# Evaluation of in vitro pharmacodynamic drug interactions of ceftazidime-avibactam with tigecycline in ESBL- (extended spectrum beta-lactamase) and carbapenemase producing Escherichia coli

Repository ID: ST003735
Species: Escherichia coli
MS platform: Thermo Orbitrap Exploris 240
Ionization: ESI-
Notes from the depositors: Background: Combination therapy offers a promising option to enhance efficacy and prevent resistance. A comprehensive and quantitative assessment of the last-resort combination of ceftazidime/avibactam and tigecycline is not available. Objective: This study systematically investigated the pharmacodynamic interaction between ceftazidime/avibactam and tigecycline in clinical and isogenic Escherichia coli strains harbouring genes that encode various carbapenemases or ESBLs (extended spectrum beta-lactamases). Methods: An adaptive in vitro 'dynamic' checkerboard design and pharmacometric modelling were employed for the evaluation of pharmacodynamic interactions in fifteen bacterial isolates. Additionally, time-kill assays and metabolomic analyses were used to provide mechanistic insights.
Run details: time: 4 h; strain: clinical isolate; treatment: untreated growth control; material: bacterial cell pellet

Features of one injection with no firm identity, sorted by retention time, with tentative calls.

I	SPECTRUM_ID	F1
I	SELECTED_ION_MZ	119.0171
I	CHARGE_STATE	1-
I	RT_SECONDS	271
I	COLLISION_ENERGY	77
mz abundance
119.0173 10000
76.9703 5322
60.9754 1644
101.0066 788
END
Ion formula probably C4H7O2S-.
Peaks: 60.9754: CHOS-; 76.9703: CHO2S-; 101.0066: C4H5OS-; 119.0173: C4H7O2S- precursor

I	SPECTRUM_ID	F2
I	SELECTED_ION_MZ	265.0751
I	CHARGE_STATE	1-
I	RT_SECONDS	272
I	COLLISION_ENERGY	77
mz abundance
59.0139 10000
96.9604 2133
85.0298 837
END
Ion formula probably C10H17O6S-. A better scan would help confirm this.
Peaks: 59.0139: C2H3O2-; 85.0298: C4H5O2-; 96.9604: HO4S-

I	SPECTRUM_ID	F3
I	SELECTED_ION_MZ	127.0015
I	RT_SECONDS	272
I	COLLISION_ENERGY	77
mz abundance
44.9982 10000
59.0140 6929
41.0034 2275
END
Reads as salt cluster ion (C3H4O4Na-). A better scan would help confirm this.

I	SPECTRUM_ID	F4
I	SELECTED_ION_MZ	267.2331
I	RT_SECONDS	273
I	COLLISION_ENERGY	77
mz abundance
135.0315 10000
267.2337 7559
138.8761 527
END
Ion formula C17H31O2-; adduct and structure open. A better scan would help confirm this. Some main peaks are unassigned, so the spectrum may be mixed. The spectrum may be mixed.

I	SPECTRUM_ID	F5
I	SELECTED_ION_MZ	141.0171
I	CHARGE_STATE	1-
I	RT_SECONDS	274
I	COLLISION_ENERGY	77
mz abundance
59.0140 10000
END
Ion formula probably C4H6NaO4-. Another ion of the same compound would help confirm this.
Peaks: 59.0140: C2H3O2-

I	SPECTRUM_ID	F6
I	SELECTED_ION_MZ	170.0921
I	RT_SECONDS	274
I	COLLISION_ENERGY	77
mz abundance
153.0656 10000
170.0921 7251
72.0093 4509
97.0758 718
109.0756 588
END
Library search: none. Formula: undetermined. Losses from the precursor: NH3 to 153.0656.

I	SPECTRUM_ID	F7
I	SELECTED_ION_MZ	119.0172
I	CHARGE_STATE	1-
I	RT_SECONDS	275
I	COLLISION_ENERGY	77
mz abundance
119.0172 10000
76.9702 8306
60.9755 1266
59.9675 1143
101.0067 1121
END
Ion formula probably C4H7O2S-.
Peaks: 60.9755: CHOS-; 76.9702: CHO2S-; 101.0067: C4H5OS-; 119.0172: C4H7O2S- precursor

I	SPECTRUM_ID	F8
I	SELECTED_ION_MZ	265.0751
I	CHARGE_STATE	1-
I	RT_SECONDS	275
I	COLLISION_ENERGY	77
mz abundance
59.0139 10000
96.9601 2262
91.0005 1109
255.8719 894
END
Ion formula probably C10H17O6S-.
Peaks: 59.0139: C2H3O2-; 96.9601: HO4S-

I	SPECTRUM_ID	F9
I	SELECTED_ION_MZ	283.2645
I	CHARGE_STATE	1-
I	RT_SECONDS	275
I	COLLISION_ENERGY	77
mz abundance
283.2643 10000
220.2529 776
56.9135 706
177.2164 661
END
Ion formula C18H35O2-; adduct and structure open.

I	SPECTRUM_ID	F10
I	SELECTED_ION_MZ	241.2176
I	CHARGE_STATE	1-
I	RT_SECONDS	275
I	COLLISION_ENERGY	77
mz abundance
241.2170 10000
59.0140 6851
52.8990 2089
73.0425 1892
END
Likely formula C15H30O2 ([M-H]-, ion C15H29O2-). The spectrum may be mixed.
Peaks: 59.0140: C2H3O2-; 241.2170: C15H29O2- precursor
Structure candidates for C15H30O2 [M-H]-, most likely first: Tridecyl acetate, CCCCCCCCCCCCCOC(C)=O (0.10); 11-methyldodecyl acetate, CC(=O)OCCCCCCCCCCC(C)C (0.04); something else (0.86)

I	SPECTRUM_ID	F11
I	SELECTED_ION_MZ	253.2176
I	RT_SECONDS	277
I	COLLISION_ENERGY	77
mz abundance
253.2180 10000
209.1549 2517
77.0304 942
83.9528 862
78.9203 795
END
Likely formula C16H30O2 ([M-H]-, ion C16H29O2-).

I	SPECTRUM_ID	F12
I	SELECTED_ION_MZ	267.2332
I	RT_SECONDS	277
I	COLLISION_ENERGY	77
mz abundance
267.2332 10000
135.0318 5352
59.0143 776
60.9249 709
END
Ion formula C17H31O2-; adduct and structure open. A better scan would help confirm this.

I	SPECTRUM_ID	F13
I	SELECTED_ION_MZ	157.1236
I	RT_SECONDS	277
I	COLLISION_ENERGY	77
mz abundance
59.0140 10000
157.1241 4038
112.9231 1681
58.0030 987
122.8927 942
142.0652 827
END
Likely formula C9H18O2 ([M-H]-, ion C9H17O2-). The spectrum may be mixed.
Peaks: 59.0140: C2H3O2-; 157.1241: C9H17O2- precursor
Structure candidates for C9H18O2 [M-H]-, most likely first: Heptyl acetate, CCCCCCCOC(C)=O (0.28); something else (0.72)

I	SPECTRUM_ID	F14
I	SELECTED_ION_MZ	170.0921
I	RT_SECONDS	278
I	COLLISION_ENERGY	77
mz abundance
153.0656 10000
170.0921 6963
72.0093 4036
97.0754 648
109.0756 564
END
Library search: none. Formula: undetermined. Losses from the precursor: NH3 to 153.0656.

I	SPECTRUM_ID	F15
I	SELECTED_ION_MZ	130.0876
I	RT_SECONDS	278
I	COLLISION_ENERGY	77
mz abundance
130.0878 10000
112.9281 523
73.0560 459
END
Ion formula C6H12NO2-; adduct and structure open. A better scan would help confirm this.

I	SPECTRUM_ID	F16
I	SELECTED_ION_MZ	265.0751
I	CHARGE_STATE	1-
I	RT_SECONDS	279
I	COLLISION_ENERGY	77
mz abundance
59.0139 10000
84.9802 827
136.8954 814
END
Ion formula probably C10H17O6S-.
Peaks: 59.0139: C2H3O2-

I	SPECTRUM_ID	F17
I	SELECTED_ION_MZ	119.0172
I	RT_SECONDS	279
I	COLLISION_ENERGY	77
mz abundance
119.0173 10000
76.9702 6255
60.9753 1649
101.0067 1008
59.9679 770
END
Ion formula probably C4H7O2S-. Class: Sulfonyls.
Peaks: 60.9753: CHOS-; 76.9702: CHO2S-; 101.0067: C4H5OS-; 119.0173: C4H7O2S- precursor

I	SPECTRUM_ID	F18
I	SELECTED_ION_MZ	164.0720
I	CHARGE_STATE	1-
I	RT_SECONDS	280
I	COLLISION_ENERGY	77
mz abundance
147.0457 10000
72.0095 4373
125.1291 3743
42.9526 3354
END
Tentatively Phenylalanine, NC(Cc1ccccc1)C(=O)O or a related isomer (C9H11NO2, [M-H]-).
Peaks: 72.0095: C2H2NO2-; 147.0457: C9H7O2-
Structure candidates for C9H11NO2 [M-H]-, most likely first: Phenylalanine, NC(Cc1ccccc1)C(=O)O (0.48); something else (0.52)

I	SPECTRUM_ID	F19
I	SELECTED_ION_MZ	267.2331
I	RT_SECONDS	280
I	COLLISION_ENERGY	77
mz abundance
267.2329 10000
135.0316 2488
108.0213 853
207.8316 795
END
Ion formula C17H31O2-; adduct and structure open. A better scan would help confirm this.

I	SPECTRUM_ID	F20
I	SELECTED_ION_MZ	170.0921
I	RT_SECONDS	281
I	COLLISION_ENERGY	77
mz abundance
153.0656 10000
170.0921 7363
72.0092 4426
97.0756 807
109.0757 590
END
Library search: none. Formula: undetermined. Losses from the precursor: NH3 to 153.0656.

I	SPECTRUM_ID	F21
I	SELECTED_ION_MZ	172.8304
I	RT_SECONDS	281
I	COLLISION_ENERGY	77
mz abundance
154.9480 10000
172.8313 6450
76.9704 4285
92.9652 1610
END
Likely inorganic or metal-containing ion.

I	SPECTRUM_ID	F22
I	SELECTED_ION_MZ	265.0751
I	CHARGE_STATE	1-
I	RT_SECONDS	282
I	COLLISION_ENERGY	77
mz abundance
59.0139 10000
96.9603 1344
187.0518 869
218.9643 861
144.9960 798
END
Ion formula probably C10H17O6S-.
Peaks: 59.0139: C2H3O2-; 96.9603: HO4S-; 144.9960: C5H5O3S-
